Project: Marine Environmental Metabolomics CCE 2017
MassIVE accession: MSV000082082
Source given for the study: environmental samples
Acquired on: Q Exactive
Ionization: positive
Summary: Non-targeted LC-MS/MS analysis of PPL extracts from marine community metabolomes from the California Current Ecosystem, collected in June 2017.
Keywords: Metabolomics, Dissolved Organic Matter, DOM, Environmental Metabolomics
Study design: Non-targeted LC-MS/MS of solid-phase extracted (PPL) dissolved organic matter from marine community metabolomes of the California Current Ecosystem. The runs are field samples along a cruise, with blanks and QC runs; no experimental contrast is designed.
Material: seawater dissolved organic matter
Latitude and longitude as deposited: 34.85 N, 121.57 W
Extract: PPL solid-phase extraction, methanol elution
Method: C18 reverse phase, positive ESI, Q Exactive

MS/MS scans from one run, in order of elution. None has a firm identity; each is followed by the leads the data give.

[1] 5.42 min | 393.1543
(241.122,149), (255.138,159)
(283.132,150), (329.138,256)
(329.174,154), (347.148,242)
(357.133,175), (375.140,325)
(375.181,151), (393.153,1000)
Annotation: Composition C20H25O8+; not identified further.
Peak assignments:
  241.122: C16H17O2+
  255.138: C17H19O2+
  283.132: C18H19O3+
  329.138: C19H21O5+ (loss of CH2O2 + H2O)
  357.133: C20H21O6+ (loss of 2 H2O)
  393.153: C20H25O8+ (precursor)

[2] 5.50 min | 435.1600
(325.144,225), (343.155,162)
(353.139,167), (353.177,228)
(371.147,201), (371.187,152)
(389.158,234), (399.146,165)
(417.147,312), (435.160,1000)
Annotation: Formula: undetermined. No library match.

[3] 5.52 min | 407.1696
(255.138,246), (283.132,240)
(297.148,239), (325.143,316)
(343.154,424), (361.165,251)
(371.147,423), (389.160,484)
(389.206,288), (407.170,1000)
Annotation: Likely formula C21H26O8 ([M+H]+, ion C21H27O8+).
Peak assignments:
  255.138: C17H19O2+
  283.132: C18H19O3+
  297.148: C19H21O3+
  325.143: C20H21O4+ (loss of CH6O4)
  343.154: C20H23O5+ (loss of CH2O2 + H2O)
  361.165: C20H25O6+ (loss of CH2O2)
  389.160: C21H25O7+ (loss of H2O)
  407.170: C21H27O8+ (precursor)

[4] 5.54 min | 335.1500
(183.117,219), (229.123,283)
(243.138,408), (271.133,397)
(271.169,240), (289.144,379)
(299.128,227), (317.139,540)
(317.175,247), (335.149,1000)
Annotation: Likely formula C18H22O6 ([M+H]+, ion C18H23O6+).
Peak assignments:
  183.117: C14H15+
  229.123: C15H17O2+
  243.138: C16H19O2+ (loss of C2H4O4)
  271.133: C17H19O3+ (loss of CH2O2 + H2O)
  289.144: C17H21O4+ (loss of CH2O2)
  299.128: C18H19O4+ (loss of 2 H2O)
  317.139: C18H21O5+ (loss of H2O)
  335.149: C18H23O6+ (precursor)

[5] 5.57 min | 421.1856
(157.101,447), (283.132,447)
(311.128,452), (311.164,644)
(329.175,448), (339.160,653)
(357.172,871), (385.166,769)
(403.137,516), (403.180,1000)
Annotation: Likely formula C22H28O8 ([M+H]+, ion C22H29O8+).
Peak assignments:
  157.101: C12H13+
  283.132: C18H19O3+
  311.128: C19H19O4+
  311.164: C20H23O3+
  329.175: C20H25O4+ (loss of C2H4O4)
  339.160: C21H23O4+ (loss of CH6O4)
  385.166: C22H25O6+ (loss of 2 H2O)

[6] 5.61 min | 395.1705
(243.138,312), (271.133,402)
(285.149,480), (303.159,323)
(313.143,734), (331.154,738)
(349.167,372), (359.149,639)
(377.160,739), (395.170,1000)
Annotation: Likely formula C20H26O8 ([M+H]+, ion C20H27O8+).
Peak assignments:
  243.138: C16H19O2+
  271.133: C17H19O3+
  285.149: C18H21O3+
  303.159: C18H23O4+ (loss of C2H4O4)
  313.143: C19H21O4+ (loss of CH6O4)
  331.154: C19H23O5+ (loss of CH2O2 + H2O)
  359.149: C20H23O6+ (loss of 2 H2O)
  377.160: C20H25O7+ (loss of H2O)
  395.170: C20H27O8+ (precursor)

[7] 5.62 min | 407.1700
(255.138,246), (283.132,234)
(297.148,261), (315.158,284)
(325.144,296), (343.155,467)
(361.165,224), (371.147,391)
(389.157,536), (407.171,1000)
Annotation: Likely formula C21H26O8 ([M+H]+, ion C21H27O8+).
Peak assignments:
  255.138: C17H19O2+
  283.132: C18H19O3+
  297.148: C19H21O3+
  315.158: C19H23O4+ (loss of C2H4O4)
  325.144: C20H21O4+ (loss of CH6O4)
  343.155: C20H23O5+ (loss of CH2O2 + H2O)
  361.165: C20H25O6+ (loss of CH2O2)
  407.171: C21H27O8+ (precursor)

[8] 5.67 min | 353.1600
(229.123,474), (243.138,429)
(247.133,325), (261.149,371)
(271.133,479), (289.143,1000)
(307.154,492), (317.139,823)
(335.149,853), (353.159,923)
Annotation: Likely formula C18H24O7 ([M+H]+, ion C18H25O7+).
Peak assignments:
  229.123: C15H17O2+
  243.138: C16H19O2+
  247.133: C15H19O3+
  261.149: C16H21O3+ (loss of C2H4O4)
  271.133: C17H19O3+ (loss of CH6O4)
  289.143: C17H21O4+ (loss of CH2O2 + H2O)
  307.154: C17H23O5+ (loss of CH2O2)
  317.139: C18H21O5+ (loss of 2 H2O)
  335.149: C18H23O6+ (loss of H2O)
  353.159: C18H25O7+ (precursor)

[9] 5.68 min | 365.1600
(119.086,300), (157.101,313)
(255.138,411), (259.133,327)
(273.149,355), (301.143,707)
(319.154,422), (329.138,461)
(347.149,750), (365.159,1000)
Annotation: Likely formula C19H24O7 ([M+H]+, ion C19H25O7+).
Peak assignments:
  119.086: C9H11+
  157.101: C12H13+
  255.138: C17H19O2+
  259.133: C16H19O3+
  273.149: C17H21O3+ (loss of C2H4O4)
  301.143: C18H21O4+ (loss of CH2O2 + H2O)
  319.154: C18H23O5+ (loss of CH2O2)
  329.138: C19H21O5+ (loss of 2 H2O)
  347.149: C19H23O6+ (loss of H2O)
  365.159: C19H25O7+ (precursor)

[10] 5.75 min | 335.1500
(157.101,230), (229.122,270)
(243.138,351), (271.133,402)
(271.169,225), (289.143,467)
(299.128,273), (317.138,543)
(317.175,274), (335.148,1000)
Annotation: Likely formula C18H22O6 ([M+H]+, ion C18H23O6+).
Peak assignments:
  157.101: C12H13+
  229.122: C15H17O2+
  243.138: C16H19O2+ (loss of C2H4O4)
  271.133: C17H19O3+ (loss of CH2O2 + H2O)
  289.143: C17H21O4+ (loss of CH2O2)
  299.128: C18H19O4+ (loss of 2 H2O)
  317.138: C18H21O5+ (loss of H2O)
  335.148: C18H23O6+ (precursor)

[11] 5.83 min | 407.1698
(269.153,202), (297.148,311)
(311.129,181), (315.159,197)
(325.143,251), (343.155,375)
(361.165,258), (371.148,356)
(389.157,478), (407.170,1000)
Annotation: Likely formula C21H26O8 ([M+H]+, ion C21H27O8+).
Peak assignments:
  269.153: C18H21O2+
  297.148: C19H21O3+
  311.129: C19H19O4+ (loss of C2H8O4)
  315.159: C19H23O4+ (loss of C2H4O4)
  325.143: C20H21O4+ (loss of CH6O4)
  343.155: C20H23O5+ (loss of CH2O2 + H2O)
  361.165: C20H25O6+ (loss of CH2O2)
  371.148: C21H23O6+ (loss of 2 H2O)
  407.170: C21H27O8+ (precursor)

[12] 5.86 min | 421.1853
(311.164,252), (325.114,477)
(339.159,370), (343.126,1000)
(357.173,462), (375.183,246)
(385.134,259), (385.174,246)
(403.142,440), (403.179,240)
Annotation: Formula: undetermined. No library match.

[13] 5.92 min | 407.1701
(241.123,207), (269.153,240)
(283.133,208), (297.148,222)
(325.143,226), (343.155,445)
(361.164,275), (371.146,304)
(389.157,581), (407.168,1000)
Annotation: Likely formula C21H26O8 ([M+H]+, ion C21H27O8+).
Peak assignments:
  241.123: C16H17O2+
  269.153: C18H21O2+
  283.133: C18H19O3+
  297.148: C19H21O3+
  325.143: C20H21O4+ (loss of CH6O4)
  343.155: C20H23O5+ (loss of CH2O2 + H2O)
  361.164: C20H25O6+ (loss of CH2O2)
  407.168: C21H27O8+ (precursor)

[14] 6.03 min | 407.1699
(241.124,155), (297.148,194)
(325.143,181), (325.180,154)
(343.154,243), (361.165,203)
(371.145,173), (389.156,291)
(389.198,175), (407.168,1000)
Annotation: Likely formula C21H26O8 ([M+H]+, ion C21H27O8+).
Peak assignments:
  297.148: C19H21O3+
  325.143: C20H21O4+ (loss of CH6O4)
  343.154: C20H23O5+ (loss of CH2O2 + H2O)
  361.165: C20H25O6+ (loss of CH2O2)
  407.168: C21H27O8+ (precursor)

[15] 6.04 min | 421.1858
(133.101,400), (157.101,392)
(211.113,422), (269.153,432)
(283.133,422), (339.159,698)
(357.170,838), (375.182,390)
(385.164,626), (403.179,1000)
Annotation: Losses from the precursor: CH2O2 to 375.182, CH2O2 + H2O to 357.170. Small ions: 157.101 C12H13+. Formula: undetermined. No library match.

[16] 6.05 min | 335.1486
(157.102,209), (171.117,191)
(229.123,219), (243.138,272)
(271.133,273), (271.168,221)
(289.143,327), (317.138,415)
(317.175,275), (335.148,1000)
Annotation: Likely formula C18H22O6 ([M+H]+, ion C18H23O6+).
Peak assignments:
  157.102: C12H13+
  171.117: C13H15+
  229.123: C15H17O2+
  243.138: C16H19O2+ (loss of C2H4O4)
  271.133: C17H19O3+ (loss of CH2O2 + H2O)
  289.143: C17H21O4+ (loss of CH2O2)
  317.138: C18H21O5+ (loss of H2O)
  335.148: C18H23O6+ (precursor)

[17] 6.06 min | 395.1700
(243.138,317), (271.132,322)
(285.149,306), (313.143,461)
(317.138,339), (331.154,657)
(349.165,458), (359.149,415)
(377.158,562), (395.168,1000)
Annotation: Likely formula C20H26O8 ([M+H]+, ion C20H27O8+).
Peak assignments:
  243.138: C16H19O2+
  271.132: C17H19O3+
  285.149: C18H21O3+
  313.143: C19H21O4+ (loss of CH6O4)
  317.138: C18H21O5+ (loss of C2H6O3)
  331.154: C19H23O5+ (loss of CH2O2 + H2O)
  349.165: C19H25O6+ (loss of CH2O2)
  359.149: C20H23O6+ (loss of 2 H2O)
  395.168: C20H27O8+ (precursor)

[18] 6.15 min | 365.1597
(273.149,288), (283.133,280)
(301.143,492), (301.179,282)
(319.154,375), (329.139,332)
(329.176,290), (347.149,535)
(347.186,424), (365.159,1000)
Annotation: Likely formula C19H24O7 ([M+H]+, ion C19H25O7+).
Peak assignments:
  273.149: C17H21O3+ (loss of C2H4O4)
  283.133: C18H19O3+ (loss of CH6O4)
  301.143: C18H21O4+ (loss of CH2O2 + H2O)
  319.154: C18H23O5+ (loss of CH2O2)
  329.139: C19H21O5+ (loss of 2 H2O)
  347.149: C19H23O6+ (loss of H2O)
  365.159: C19H25O7+ (precursor)

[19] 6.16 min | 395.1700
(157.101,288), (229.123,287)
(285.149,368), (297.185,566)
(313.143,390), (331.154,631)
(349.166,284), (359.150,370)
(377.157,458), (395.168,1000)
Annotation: Likely formula C20H26O8 ([M+H]+, ion C20H27O8+).
Peak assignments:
  157.101: C12H13+
  229.123: C15H17O2+
  285.149: C18H21O3+
  313.143: C19H21O4+ (loss of CH6O4)
  331.154: C19H23O5+ (loss of CH2O2 + H2O)
  349.166: C19H25O6+ (loss of CH2O2)
  359.150: C20H23O6+ (loss of 2 H2O)
  395.168: C20H27O8+ (precursor)

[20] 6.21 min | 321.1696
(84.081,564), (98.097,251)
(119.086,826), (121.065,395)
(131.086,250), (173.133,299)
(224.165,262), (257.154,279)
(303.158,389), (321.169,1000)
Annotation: Losses from the precursor: H2O to 303.158, CH2O2 + H2O to 257.154. Small ions: 173.133 C13H17+, 131.086 C10H11+, 121.065 C8H9O+, 119.086 C9H11+, 98.097 C6H12N+, 84.081 C5H10N+. Commonly read as 84.081 (lysine or pipecolate immonium), though other structures fit. Formula: undetermined. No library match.

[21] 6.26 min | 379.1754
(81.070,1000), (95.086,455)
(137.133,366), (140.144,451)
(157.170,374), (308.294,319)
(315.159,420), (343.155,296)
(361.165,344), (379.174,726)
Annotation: Losses from the precursor: H2O to 361.165, 2 H2O to 343.155, CH2O2 + H2O to 315.159. Small ions: 157.170 C9H21N2+, 140.144 C9H18N+, 137.133 C10H17+, 95.086 C7H11+, 81.070 C6H9+. Candidate ion formulas, none certain: C21H23N4O3+ (score 0.23, explains 91%). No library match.

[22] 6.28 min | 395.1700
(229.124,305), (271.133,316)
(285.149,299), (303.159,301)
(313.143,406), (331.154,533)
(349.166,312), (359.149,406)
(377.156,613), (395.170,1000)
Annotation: Likely formula C20H26O8 ([M+H]+, ion C20H27O8+).
Peak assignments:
  271.133: C17H19O3+
  285.149: C18H21O3+
  303.159: C18H23O4+ (loss of C2H4O4)
  313.143: C19H21O4+ (loss of CH6O4)
  331.154: C19H23O5+ (loss of CH2O2 + H2O)
  349.166: C19H25O6+ (loss of CH2O2)
  359.149: C20H23O6+ (loss of 2 H2O)
  395.170: C20H27O8+ (precursor)

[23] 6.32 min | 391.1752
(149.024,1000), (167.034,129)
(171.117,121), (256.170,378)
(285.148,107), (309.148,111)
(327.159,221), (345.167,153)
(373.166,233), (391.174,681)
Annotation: Likely formula C21H26O7 ([M+H]+, ion C21H27O7+).
Peak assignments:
  149.024: C8H5O3+
  167.034: C8H7O4+
  171.117: C13H15+
  285.148: C18H21O3+
  309.148: C20H21O3+ (loss of CH6O4)
  327.159: C20H23O4+ (loss of CH2O2 + H2O)
  373.166: C21H25O6+ (loss of H2O)
  391.174: C21H27O7+ (precursor)

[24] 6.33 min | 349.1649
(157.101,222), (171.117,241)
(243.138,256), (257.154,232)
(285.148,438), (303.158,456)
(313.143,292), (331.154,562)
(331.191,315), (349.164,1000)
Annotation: Likely formula C19H24O6 ([M+H]+, ion C19H25O6+).
Peak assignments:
  157.101: C12H13+
  171.117: C13H15+
  243.138: C16H19O2+
  257.154: C17H21O2+ (loss of C2H4O4)
  285.148: C18H21O3+ (loss of CH2O2 + H2O)
  313.143: C19H21O4+ (loss of 2 H2O)
  331.154: C19H23O5+ (loss of H2O)
  349.164: C19H25O6+ (precursor)

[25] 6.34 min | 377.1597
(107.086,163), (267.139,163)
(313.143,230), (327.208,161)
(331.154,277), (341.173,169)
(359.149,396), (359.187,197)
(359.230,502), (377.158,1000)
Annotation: Composition C20H25O7+; not identified further.
Peak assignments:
  107.086: C8H11+
  267.139: C18H19O2+
  313.143: C19H21O4+ (loss of CH2O2 + H2O)
  331.154: C19H23O5+ (loss of CH2O2)
  359.149: C20H23O6+ (loss of H2O)
  377.158: C20H25O7+ (precursor)

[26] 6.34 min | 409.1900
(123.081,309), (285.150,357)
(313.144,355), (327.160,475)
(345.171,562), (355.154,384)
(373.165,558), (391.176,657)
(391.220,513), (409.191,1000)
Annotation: Reads as metal adduct ion.

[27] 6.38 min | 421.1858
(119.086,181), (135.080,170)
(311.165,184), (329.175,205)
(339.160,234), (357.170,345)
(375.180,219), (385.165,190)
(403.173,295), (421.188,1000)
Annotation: Likely formula C22H28O8 ([M+H]+, ion C22H29O8+).
Candidates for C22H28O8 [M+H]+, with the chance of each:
  CC1CC12C(=O)C1=C(C(=O)C2O)C2(C)CCCC(C)(CC(=O)O)C2C(O)C1OC=O 0.10
  not listed 0.90
Peak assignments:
  119.086: C9H11+
  135.080: C9H11O+
  311.165: C20H23O3+
  329.175: C20H25O4+ (loss of C2H4O4)
  339.160: C21H23O4+ (loss of CH6O4)
  357.170: C21H25O5+ (loss of CH2O2 + H2O)
  375.180: C21H27O6+ (loss of CH2O2)
  385.165: C22H25O6+ (loss of 2 H2O)
  421.188: C22H29O8+ (precursor)

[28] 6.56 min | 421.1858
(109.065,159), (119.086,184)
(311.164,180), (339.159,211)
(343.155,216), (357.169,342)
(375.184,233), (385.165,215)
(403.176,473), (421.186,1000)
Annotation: Likely formula C22H28O8 ([M+H]+, ion C22H29O8+).
Peak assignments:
  109.065: C7H9O+
  119.086: C9H11+
  311.164: C20H23O3+
  339.159: C21H23O4+ (loss of CH6O4)
  343.155: C20H23O5+ (loss of C2H6O3)
  357.169: C21H25O5+ (loss of CH2O2 + H2O)
  385.165: C22H25O6+ (loss of 2 H2O)
  403.176: C22H27O7+ (loss of H2O)
  421.186: C22H29O8+ (precursor)

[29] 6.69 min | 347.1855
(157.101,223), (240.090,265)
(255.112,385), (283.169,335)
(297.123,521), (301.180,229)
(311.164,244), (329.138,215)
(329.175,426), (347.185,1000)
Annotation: Composition C20H27O5+; not identified further.
Peak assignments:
  157.101: C12H13+
  283.169: C19H23O2+ (loss of CH2O2 + H2O)
  301.180: C19H25O3+ (loss of CH2O2)
  311.164: C20H23O3+ (loss of 2 H2O)
  329.175: C20H25O4+ (loss of H2O)
  347.185: C20H27O5+ (precursor)

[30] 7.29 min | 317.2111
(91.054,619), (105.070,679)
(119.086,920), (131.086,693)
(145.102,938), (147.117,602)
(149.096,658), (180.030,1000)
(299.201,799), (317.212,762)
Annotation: Composition C20H29O3+; not identified further.
Peak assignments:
  91.054: C7H7+
  105.070: C8H9+
  119.086: C9H11+
  131.086: C10H11+
  147.117: C11H15+
  149.096: C10H13O+
  299.201: C20H27O2+ (loss of H2O)
  317.212: C20H29O3+ (precursor)
